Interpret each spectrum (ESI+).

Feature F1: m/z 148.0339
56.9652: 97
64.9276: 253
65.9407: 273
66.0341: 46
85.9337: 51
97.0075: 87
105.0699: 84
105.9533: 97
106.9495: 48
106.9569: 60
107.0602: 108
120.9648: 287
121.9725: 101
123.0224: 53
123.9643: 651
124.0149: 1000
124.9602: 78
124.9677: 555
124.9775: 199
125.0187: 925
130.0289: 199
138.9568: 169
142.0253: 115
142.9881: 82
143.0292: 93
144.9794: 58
No confident formula. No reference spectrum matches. tR 11.9 min.

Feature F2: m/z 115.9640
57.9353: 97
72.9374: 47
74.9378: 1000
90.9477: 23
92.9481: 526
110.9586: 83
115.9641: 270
Reads as inorganic or metal-containing ion. Estimated probability 0.80. tR 12.0 min.

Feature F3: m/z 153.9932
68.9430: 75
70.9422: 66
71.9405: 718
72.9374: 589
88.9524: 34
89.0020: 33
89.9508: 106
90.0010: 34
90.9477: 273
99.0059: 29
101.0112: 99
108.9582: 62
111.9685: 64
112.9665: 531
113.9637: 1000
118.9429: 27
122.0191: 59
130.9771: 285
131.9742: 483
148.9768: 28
Reads as inorganic or metal-containing ion. Estimated probability 0.80. tR 11.9 min.

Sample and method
Instrument: Q Exactive
Sample: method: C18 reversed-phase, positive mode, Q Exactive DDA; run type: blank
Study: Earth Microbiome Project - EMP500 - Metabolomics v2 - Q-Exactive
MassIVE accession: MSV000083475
